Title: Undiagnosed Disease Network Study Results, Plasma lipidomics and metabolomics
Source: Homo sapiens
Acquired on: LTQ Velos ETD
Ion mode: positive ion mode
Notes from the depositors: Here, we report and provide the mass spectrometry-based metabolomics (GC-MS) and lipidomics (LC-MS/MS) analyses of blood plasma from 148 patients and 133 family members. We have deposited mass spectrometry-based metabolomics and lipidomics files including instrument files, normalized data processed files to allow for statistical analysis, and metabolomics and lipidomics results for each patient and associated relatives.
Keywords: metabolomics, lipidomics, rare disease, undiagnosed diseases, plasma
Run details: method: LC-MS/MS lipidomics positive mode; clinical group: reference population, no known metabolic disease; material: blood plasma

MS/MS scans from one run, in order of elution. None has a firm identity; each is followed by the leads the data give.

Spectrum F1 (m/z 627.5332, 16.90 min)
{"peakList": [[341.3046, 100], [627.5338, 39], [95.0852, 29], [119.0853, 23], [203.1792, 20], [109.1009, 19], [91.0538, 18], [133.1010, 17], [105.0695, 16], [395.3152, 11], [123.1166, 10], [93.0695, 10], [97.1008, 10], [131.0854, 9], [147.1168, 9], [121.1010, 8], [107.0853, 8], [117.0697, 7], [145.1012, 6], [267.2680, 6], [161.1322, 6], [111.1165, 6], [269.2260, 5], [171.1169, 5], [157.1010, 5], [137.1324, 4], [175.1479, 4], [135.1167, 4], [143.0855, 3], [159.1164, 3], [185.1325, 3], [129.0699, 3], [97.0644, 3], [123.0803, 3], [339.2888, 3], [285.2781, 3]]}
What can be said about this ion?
Best ion formula, uncertain: C41H71O4+.
Fragment ions: m/z 91.0538 C7H7+ | m/z 93.0695 C7H9+ | m/z 95.0852 C7H11+ | m/z 97.1008 C7H13+ | m/z 105.0695 C8H9+ | m/z 107.0853 C8H11+ | m/z 109.1009 C8H13+ | m/z 111.1165 C8H15+ | m/z 117.0697 C9H9+ | m/z 119.0853 C9H11+ | m/z 121.1010 C9H13+ | m/z 123.1166 C9H15+ | m/z 131.0854 C10H11+ | m/z 133.1010 C10H13+ | m/z 137.1324 C10H17+ | m/z 145.1012 C11H13+ | m/z 147.1168 C11H15+ | m/z 157.1010 C12H13+ | m/z 161.1322 C12H17+ | m/z 171.1169 C13H15+ | m/z 175.1479 C13H19+ | m/z 203.1792 C15H23+ | m/z 267.2680 C18H35O+ | m/z 269.2260 C20H29+ | m/z 341.3046 C21H41O3+ | m/z 395.3152 C24H43O4+ | m/z 627.5338 C41H71O4+ precursor

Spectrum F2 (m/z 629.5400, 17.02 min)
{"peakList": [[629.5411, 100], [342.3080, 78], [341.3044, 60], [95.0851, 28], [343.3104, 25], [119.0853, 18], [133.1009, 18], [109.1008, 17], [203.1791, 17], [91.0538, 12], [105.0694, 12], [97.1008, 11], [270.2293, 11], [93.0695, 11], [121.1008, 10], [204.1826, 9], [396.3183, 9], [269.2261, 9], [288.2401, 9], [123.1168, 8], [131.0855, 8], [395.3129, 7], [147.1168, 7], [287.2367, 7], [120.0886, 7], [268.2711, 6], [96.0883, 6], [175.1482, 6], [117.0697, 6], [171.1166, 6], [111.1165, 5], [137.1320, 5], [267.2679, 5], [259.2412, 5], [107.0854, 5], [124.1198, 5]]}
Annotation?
Best ion formula, uncertain: C41H71O4+. Class: Glycerolipids. The selected precursor is its M+2 isotope peak. Estimated probability 0.85.

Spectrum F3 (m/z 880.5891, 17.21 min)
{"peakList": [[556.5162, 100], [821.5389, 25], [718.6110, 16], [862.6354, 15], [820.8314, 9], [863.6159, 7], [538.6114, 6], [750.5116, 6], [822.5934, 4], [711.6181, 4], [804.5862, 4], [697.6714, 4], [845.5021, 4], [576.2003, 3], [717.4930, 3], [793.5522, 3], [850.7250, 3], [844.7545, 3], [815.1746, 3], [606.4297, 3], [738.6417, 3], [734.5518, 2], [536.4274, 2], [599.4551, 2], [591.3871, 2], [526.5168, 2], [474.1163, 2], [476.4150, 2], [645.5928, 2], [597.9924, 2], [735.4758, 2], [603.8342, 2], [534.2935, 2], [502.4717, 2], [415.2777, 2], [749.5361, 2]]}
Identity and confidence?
Best ion formula, uncertain: C45H87NO13P+. A better scan would help confirm this.

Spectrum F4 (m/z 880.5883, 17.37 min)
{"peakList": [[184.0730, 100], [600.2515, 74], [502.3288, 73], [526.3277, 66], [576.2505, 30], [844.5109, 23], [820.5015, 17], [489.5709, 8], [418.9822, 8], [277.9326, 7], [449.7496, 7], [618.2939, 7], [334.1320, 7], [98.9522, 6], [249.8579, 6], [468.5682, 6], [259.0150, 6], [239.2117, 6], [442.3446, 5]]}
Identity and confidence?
Best ion formula, uncertain: C45H87NO13P+. A better scan would help confirm this. Estimated probability 0.69.
Fragment ions: m/z 184.0730 C5H15NO4P+ | m/z 259.0150 C13H8O4P+ | m/z 502.3288 C26H49NO6P+

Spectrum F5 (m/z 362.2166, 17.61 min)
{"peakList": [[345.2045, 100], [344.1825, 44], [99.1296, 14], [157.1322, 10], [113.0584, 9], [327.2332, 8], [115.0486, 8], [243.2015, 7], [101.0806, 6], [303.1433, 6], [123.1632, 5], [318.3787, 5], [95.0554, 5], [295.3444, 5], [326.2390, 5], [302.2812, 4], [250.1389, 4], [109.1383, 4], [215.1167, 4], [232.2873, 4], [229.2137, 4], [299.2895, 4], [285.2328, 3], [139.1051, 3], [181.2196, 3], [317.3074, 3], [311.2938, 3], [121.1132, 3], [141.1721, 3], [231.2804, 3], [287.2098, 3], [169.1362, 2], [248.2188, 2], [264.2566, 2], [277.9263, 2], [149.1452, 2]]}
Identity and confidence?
Ion formula C17H32NO7+; adduct and structure open. A better scan would help confirm this.

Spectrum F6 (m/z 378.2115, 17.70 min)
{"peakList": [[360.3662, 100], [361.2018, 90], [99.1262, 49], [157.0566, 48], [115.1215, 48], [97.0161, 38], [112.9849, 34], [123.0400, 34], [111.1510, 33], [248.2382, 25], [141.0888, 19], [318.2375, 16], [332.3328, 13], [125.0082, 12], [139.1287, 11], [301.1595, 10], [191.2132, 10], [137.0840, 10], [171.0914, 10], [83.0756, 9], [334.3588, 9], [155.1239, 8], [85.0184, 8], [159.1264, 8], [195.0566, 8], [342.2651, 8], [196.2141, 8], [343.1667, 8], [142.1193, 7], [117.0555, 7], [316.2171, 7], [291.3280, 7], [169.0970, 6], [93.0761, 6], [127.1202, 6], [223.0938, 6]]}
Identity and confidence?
Best ion formula, uncertain: C17H32NO8+. A better scan would help confirm this.

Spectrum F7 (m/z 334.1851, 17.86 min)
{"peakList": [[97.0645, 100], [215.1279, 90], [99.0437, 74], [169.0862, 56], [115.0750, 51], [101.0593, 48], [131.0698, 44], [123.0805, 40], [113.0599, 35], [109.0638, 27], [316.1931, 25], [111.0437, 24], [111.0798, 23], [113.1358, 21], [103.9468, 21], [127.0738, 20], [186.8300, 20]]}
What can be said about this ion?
Best ion formula, uncertain: C15H28NO7+. The call may need more than this one scan. Estimated probability 0.80.
Fragment ions: m/z 97.0645 C6H9O+ | m/z 99.0437 C5H7O2+ | m/z 101.0593 C5H9O2+ | m/z 109.0638 C7H9O+ | m/z 111.0437 C6H7O2+ | m/z 111.0798 C7H11O+ | m/z 113.0599 C6H9O2+ | m/z 115.0750 C6H11O2+ | m/z 123.0805 C8H11O+ | m/z 131.0698 C6H11O3+ | m/z 169.0862 C9H13O3+ | m/z 215.1279 C11H19O4+

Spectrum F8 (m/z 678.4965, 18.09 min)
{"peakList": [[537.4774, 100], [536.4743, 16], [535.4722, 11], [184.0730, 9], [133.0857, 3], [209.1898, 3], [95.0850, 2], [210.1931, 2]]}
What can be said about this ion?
Best ion formula, uncertain: C36H71NO8P+. The selected precursor is its M+2 isotope peak. Estimated probability 0.73.

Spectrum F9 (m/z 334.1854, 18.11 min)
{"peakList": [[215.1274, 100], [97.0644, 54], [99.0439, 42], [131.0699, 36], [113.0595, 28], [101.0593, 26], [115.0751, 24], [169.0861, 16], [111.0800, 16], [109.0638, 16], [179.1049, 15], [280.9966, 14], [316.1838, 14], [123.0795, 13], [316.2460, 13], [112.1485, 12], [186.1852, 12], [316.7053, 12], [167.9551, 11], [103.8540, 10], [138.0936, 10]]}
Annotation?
Best ion formula, uncertain: C15H28NO7+. The call may need more than this one scan. Estimated probability 0.79.
Fragment ions: m/z 97.0644 C6H9O+ | m/z 99.0439 C5H7O2+ | m/z 101.0593 C5H9O2+ | m/z 109.0638 C7H9O+ | m/z 111.0800 C7H11O+ | m/z 113.0595 C6H9O2+ | m/z 115.0751 C6H11O2+ | m/z 123.0795 C8H11O+ | m/z 131.0699 C6H11O3+ | m/z 169.0861 C9H13O3+ | m/z 186.1852 C11H24NO+ | m/z 215.1274 C11H19O4+

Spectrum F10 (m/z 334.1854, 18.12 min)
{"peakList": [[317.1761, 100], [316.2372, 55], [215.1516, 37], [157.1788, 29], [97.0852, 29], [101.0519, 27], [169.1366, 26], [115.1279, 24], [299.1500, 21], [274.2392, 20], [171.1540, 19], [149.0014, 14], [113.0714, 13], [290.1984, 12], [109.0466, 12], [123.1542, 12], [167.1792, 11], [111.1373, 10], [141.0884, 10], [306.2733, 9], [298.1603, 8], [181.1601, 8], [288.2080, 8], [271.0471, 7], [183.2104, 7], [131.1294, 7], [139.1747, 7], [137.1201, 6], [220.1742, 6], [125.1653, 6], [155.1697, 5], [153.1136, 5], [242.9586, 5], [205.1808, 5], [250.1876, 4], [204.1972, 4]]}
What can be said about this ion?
Fragments with one fitting formula: 131.1294 C5H15N4+, 113.0714 C5H9N2O+. Formula: undetermined. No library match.

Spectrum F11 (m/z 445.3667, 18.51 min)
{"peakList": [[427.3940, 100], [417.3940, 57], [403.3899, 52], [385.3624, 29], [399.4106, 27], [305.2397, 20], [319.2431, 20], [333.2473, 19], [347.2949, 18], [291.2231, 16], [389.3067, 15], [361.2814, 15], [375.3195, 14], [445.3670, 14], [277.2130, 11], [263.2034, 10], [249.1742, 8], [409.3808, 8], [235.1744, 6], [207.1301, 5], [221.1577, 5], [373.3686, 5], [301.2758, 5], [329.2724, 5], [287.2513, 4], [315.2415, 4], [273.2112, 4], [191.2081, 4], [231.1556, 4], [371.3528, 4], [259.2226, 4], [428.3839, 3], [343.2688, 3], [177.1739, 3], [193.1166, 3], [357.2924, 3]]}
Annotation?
Ion formula C29H49O3+; adduct and structure open. A better scan would help confirm this. Some main peaks are unassigned, so the spectrum may be mixed.

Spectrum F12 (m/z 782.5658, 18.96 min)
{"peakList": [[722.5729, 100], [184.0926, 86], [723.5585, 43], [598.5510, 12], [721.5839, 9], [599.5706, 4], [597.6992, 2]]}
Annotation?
Best ion formula, uncertain: C44H81NO8P+. A better scan would help confirm this.

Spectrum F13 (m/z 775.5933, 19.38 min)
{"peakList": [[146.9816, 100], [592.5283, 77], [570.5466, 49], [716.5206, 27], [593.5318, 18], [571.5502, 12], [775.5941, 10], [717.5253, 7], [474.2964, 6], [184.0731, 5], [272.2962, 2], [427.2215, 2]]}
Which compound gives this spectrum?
Best ion formula, uncertain: C42H84N2O8P+. Class: Glycerophospholipids. A better scan would help confirm this. Estimated probability 0.80.
Fragment ions: m/z 184.0731 C5H15NO4P+ | m/z 474.2964 C24H45NO6P+ | m/z 570.5466 C35H72NO4+ | m/z 592.5283 C37H70NO4+ | m/z 716.5206 C39H75NO8P+ loss of C3H9N | m/z 775.5941 C42H84N2O8P+ precursor

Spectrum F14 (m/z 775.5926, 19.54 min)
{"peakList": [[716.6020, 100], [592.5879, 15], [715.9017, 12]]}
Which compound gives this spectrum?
Best ion formula, uncertain: C42H84N2O8P+. A better scan would help confirm this.

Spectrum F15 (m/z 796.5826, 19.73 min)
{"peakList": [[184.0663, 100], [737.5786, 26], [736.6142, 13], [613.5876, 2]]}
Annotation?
Best ion formula, uncertain: C45H83NO8P+. A better scan would help confirm this.

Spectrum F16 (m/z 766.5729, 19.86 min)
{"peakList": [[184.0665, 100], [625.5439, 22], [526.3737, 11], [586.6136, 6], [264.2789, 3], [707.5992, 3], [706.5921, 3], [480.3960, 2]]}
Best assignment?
Ion formula C44H81NO7P+; adduct and structure open. A better scan would help confirm this.
